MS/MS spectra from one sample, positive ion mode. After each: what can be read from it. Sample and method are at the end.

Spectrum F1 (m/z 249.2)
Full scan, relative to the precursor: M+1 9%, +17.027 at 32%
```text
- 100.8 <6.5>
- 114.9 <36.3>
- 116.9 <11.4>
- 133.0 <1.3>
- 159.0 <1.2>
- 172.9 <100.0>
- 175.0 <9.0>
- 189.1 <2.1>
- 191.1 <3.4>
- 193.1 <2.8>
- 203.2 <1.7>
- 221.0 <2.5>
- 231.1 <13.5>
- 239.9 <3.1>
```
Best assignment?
Tentative composition C13H29O4+. The call may need more than this one scan. Retention 48.3 min. CE 35.

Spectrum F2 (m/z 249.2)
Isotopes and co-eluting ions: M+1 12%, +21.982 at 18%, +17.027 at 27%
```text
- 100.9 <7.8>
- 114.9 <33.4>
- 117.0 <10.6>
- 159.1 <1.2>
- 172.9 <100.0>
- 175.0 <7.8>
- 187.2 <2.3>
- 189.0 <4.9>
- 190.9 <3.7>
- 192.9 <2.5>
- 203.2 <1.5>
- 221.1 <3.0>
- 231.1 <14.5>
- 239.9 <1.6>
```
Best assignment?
Tentative composition C13H29O4+. The call may need more than this one scan. Retention 46.7 min. CE 35.

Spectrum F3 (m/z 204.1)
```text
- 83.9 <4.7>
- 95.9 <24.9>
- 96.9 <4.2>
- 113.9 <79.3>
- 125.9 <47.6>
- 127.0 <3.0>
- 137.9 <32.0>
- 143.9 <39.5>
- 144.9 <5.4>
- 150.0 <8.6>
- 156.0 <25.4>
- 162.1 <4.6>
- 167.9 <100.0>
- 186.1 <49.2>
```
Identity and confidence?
Tentative composition C8H14NO5+. The call may need more than this one scan. Retention 46.9 min. CE 35.

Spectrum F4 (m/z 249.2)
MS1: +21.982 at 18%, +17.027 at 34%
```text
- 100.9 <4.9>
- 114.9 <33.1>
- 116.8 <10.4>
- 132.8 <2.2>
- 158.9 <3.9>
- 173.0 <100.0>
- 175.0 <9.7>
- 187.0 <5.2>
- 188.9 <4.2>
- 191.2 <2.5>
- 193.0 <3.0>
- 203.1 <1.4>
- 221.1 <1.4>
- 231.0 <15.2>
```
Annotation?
Tentative composition C13H29O4+. The call may need more than this one scan. Retention 46.6 min. CE 35.

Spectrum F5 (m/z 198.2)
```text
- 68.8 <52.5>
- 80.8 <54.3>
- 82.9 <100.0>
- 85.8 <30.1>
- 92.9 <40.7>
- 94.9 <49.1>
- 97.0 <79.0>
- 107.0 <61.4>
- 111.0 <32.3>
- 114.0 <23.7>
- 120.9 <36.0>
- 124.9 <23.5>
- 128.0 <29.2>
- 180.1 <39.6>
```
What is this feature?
Tentative composition C12H24NO+. The call may need more than this one scan. Retention 47.9 min. CE 35.

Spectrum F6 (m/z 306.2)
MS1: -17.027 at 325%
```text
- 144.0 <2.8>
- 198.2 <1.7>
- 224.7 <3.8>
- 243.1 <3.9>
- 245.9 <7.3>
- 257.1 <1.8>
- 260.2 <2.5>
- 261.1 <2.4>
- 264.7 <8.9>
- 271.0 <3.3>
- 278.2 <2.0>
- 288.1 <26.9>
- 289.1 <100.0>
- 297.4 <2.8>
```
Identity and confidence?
Tentative composition C14H28NO6+. The call may need more than this one scan. Retention 47.6 min. CE 35.

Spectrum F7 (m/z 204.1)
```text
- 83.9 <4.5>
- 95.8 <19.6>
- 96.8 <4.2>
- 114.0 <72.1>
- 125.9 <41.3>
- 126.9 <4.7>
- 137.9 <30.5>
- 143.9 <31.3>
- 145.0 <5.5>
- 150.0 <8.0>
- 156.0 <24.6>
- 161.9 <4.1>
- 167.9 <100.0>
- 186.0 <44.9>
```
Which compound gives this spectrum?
Tentative composition C8H14NO5+. The call may need more than this one scan. Retention 46.4 min. CE 35.

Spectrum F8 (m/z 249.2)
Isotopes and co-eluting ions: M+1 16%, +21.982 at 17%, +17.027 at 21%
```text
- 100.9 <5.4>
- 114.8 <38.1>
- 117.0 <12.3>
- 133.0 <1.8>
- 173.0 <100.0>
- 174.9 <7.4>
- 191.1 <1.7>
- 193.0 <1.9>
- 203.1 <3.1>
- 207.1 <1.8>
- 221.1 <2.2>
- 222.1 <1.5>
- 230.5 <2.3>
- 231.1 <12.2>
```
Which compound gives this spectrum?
Tentative composition C13H29O4+. The call may need more than this one scan. Retention 47.6 min. CE 35.

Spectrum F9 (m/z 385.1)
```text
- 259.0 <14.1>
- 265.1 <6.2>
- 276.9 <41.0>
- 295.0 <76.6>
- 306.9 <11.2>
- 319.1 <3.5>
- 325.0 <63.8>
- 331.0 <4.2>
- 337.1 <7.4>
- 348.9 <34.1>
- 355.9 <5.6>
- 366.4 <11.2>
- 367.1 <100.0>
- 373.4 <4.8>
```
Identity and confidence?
Tentative composition C20H17O8+. The call may need more than this one scan. Retention 48.7 min. CE 35.

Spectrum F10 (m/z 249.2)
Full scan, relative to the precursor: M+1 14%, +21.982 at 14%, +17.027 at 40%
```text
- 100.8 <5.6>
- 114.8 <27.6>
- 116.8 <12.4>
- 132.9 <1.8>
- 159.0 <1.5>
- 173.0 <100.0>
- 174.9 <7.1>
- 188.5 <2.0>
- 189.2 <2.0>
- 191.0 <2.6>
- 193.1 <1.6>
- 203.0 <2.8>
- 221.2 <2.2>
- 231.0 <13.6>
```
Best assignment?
Tentative composition C13H29O4+. The call may need more than this one scan. Retention 47.2 min. CE 35.

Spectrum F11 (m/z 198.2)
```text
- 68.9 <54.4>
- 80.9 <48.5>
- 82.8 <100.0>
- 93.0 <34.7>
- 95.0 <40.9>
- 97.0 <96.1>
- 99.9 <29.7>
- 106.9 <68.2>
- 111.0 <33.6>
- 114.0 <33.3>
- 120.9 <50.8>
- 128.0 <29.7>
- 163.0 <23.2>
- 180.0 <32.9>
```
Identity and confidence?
Tentative composition C12H24NO+. The call may need more than this one scan. Retention 47.3 min. CE 35.

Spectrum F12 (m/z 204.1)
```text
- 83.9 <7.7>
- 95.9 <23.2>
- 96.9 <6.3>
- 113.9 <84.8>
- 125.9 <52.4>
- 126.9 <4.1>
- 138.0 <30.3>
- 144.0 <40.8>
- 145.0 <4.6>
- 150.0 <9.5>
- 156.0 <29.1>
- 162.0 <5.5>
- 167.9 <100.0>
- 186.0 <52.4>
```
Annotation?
Tentative composition C8H14NO5+. The call may need more than this one scan. Retention 48.5 min. CE 35.

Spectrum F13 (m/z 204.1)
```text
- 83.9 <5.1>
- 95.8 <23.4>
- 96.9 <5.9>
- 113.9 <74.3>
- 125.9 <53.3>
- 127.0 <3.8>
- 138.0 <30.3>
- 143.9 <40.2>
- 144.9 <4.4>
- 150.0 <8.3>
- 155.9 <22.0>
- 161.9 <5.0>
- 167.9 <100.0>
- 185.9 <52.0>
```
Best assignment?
Tentative composition C8H14NO5+. The call may need more than this one scan. Retention 47.3 min. CE 35.

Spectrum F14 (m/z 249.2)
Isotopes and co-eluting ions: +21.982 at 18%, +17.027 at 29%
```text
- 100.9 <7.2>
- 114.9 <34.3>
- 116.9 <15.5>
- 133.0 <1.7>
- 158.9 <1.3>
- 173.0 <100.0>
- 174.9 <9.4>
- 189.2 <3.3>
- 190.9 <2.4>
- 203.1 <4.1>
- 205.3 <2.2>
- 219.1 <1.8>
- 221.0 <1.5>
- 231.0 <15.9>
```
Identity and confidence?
Tentative composition C13H29O4+. The call may need more than this one scan. Retention 47.1 min. CE 35.

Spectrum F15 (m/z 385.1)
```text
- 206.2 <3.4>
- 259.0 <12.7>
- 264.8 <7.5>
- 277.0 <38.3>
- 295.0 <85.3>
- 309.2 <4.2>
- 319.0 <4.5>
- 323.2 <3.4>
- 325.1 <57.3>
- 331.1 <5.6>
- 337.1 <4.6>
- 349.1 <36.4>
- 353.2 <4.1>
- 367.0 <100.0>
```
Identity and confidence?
Tentative composition C20H17O8+. The call may need more than this one scan. Retention 48.5 min. CE 35.

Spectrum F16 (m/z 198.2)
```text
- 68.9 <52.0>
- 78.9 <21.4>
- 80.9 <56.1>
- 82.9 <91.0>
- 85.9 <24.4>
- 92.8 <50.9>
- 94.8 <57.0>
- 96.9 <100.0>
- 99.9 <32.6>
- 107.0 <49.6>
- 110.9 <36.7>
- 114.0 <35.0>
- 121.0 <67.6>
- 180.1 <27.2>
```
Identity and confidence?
Tentative composition C12H24NO+. The call may need more than this one scan. Retention 48.5 min. CE 35.

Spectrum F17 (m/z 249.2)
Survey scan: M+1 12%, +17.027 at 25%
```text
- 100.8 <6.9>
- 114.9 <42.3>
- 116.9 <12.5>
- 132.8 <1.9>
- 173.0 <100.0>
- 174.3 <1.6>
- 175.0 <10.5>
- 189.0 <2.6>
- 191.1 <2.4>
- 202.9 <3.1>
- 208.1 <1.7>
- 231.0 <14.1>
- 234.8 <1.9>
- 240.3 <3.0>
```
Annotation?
Tentative composition C13H29O4+. The call may need more than this one scan. Retention 48.2 min. CE 35.

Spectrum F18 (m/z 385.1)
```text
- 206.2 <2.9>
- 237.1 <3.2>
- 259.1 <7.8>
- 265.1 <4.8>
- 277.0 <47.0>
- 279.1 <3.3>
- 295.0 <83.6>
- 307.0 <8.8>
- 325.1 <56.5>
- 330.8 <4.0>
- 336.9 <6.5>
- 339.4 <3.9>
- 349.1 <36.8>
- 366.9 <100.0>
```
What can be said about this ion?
Tentative composition C20H17O8+. The call may need more than this one scan. Retention 47.9 min. CE 35.

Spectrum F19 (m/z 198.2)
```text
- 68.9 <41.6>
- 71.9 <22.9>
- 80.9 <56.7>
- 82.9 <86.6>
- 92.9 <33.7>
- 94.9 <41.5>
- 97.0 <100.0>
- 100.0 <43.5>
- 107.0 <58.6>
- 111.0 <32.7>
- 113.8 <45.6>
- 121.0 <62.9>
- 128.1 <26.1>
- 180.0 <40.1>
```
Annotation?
Tentative composition C12H24NO+. The call may need more than this one scan. Retention 48.3 min. CE 35.

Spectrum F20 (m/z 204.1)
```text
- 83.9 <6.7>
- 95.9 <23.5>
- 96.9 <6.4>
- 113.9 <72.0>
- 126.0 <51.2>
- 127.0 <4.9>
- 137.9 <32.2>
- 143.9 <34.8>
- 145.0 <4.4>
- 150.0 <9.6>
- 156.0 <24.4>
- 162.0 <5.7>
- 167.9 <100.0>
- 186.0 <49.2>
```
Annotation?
Tentative composition C8H14NO5+. The call may need more than this one scan. Retention 48.0 min. CE 35.

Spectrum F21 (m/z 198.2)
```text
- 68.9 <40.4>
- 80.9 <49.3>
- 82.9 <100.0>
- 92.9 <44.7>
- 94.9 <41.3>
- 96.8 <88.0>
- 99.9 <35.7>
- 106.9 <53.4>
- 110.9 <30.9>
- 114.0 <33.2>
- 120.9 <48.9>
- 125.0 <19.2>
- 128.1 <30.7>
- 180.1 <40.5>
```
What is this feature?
Tentative composition C12H24NO+. The call may need more than this one scan. Retention 47.4 min. CE 35.

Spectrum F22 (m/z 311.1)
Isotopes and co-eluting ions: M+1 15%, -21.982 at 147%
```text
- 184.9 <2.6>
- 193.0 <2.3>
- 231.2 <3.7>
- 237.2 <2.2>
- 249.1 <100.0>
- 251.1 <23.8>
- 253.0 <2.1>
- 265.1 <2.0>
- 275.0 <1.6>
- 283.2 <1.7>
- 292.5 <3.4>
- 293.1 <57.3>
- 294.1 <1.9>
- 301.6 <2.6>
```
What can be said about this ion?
Tentative composition C16H23O6+. The call may need more than this one scan. Retention 47.6 min. CE 35.

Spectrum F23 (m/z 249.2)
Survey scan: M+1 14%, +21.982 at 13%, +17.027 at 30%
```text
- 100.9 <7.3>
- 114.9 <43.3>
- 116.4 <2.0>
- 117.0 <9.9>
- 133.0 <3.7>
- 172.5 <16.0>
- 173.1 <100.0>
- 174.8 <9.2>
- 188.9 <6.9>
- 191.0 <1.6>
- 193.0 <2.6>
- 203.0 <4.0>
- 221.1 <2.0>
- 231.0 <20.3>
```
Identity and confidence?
Tentative composition C13H29O4+. The call may need more than this one scan. Retention 47.8 min. CE 35.

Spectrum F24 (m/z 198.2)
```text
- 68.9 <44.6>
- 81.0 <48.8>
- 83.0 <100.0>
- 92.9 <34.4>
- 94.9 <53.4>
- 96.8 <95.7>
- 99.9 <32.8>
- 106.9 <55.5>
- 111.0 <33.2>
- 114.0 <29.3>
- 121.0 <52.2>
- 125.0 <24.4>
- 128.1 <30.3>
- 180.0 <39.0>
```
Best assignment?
Tentative composition C12H24NO+. The call may need more than this one scan. Retention 47.8 min. CE 35.

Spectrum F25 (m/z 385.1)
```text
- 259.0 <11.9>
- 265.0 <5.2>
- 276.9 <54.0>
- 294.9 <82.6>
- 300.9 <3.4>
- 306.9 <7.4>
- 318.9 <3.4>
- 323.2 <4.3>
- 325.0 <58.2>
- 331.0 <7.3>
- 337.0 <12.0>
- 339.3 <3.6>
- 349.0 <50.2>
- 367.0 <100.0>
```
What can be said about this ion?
Tentative composition C20H17O8+. The call may need more than this one scan. Retention 47.7 min. CE 35.

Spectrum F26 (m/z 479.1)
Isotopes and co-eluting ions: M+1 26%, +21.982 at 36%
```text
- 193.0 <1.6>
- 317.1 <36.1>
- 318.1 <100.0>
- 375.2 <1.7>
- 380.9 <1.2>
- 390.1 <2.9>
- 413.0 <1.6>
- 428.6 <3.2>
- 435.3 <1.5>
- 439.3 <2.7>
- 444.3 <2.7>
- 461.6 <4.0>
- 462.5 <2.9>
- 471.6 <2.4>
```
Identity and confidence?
Tentative composition C22H23O12+. The call may need more than this one scan. Estimated probability 0.71. Retention 47.4 min. CE 35.

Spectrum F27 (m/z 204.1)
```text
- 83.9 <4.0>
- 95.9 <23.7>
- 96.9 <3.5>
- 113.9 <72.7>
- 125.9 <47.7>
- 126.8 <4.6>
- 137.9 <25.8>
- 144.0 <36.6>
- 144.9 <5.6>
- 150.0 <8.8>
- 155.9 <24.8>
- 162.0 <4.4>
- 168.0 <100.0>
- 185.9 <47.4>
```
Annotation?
Tentative composition C8H14NO5+. The call may need more than this one scan. Retention 47.5 min. CE 35.

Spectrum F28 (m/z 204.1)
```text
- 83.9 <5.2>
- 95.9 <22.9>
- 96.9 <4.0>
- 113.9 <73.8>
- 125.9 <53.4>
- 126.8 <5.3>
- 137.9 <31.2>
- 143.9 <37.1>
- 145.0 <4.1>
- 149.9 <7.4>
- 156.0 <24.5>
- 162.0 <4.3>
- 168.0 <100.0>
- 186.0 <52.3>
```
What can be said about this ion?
Tentative composition C8H14NO5+. The call may need more than this one scan. Retention 47.8 min. CE 35.

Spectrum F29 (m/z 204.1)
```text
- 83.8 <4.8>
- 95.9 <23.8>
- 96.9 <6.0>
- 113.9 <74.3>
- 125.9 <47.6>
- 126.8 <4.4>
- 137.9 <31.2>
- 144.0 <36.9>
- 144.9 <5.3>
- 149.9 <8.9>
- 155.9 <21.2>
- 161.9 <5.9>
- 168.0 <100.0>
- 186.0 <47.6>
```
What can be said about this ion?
Tentative composition C8H14NO5+. The call may need more than this one scan. Retention 46.9 min. CE 35.

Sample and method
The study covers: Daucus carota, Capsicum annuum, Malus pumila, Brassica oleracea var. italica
Mass spectrometer: LTQ-FT (Thermo Fisher Scientific)
Sample metadata: isolate: KDRI2022_SE62_KP007; tissue: flesh of fruit; organism: Vitis sp.
Title: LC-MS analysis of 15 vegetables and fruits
